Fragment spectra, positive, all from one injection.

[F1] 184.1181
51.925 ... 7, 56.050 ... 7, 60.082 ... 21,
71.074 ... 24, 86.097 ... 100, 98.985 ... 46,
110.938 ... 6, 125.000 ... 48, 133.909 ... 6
No confident formula. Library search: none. The spectrum may be mixed. tR 11.6 min. Collision energy 40.

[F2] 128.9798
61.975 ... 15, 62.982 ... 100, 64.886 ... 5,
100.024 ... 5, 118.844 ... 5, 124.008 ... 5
Likely inorganic or metal-containing ion. Confidence 0.65. The spectrum may be mixed. tR 24.4 min. Collision energy 40.

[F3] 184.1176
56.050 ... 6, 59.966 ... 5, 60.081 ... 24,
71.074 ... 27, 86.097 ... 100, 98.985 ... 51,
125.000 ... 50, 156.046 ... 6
No confident formula. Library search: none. The spectrum may be mixed. tR 11.7 min. Collision energy 40.

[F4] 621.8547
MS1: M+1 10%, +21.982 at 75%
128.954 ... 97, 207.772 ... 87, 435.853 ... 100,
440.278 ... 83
Likely inorganic or metal-containing ion. Confidence 0.65. tR 24.8 min. Collision energy 40.

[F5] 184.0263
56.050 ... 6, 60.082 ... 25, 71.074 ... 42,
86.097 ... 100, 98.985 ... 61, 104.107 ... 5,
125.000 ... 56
No confident formula. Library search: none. The spectrum may be mixed. tR 11.6 min. Collision energy 40.

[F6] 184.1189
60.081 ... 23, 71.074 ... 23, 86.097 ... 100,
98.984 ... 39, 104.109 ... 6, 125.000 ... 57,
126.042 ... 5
No confident formula. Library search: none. The spectrum may be mixed. tR 11.6 min. Collision energy 40.

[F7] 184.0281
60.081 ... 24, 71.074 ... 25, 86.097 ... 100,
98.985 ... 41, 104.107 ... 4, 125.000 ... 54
No confident formula. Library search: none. The spectrum may be mixed. tR 11.5 min. Collision energy 40.

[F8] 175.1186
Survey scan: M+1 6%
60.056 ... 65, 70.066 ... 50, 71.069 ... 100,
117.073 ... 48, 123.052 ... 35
The ion is C6H15N4O2+. Much of the strong signal is not assigned to this ion. tR 19.6 min. Collision energy 40.

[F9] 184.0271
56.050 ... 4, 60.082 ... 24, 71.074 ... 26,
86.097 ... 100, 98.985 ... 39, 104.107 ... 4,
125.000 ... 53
No confident formula. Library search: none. The spectrum may be mixed. tR 11.7 min. Collision energy 40.

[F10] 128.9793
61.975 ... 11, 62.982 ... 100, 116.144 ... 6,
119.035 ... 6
Likely inorganic or metal-containing ion. Confidence 0.65. The spectrum may be mixed. tR 24.7 min. Collision energy 40.

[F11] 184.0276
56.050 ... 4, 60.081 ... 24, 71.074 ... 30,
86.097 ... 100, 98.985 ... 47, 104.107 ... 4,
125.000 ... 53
No confident formula. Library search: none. The spectrum may be mixed. tR 11.9 min. Collision energy 40.

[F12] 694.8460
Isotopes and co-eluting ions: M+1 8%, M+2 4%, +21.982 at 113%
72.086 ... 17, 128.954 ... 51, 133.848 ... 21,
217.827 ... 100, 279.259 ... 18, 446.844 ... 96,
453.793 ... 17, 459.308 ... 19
Likely inorganic or metal-containing ion. Confidence 0.80. tR 24.4 min. Collision energy 40.

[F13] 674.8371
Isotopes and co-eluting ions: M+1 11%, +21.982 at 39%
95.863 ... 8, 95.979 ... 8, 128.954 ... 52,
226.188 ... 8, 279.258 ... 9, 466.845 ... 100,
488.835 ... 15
Likely inorganic or metal-containing ion. Confidence 0.80. tR 24.5 min. Collision energy 40.

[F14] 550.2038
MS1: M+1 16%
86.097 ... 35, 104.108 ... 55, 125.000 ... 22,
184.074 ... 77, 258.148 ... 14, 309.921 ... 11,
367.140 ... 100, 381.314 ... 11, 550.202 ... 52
Ranked ion formulas (unconfirmed): C28H33NNaO9+ 0.67. If right, neutral C28H33NO9, [M+Na]+. If C28H33NNaO9+: assigned ions: 367.140 C18H23O8+, 258.148 C14H21NNaO2+, 184.074 C10H11NNaO+, 104.108 C5H14NO+, 86.097 C5H12N+. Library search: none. tR 11.5 min. Collision energy 40.

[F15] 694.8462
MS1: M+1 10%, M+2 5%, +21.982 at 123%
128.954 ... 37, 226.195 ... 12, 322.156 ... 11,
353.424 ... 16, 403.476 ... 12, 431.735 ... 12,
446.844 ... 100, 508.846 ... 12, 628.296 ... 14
Likely inorganic or metal-containing ion. This scan alone may not settle the call. Confidence 0.78. tR 24.6 min. Collision energy 40.

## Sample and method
MS platform: Thermo Q Exactive Orbitrap
Study design: Cell culture medium (DMEM with 10% fetal bovine serum) was treated with or without hydrogen peroxide to find catabolic products of tryptophan. The metabolomes of treated and untreated medium were compared by untargeted LC-MS.
Run type: medium control
Material: DMEM with 10% fetal bovine serum
This injection: chromatography: HILIC; SeQuant ZIC-pHILIC 5um polymer, 150x2.1mm; group: +DON
Project: Identifying a tryptophan derivative in hydrogen peroxide-treated cell culture medium
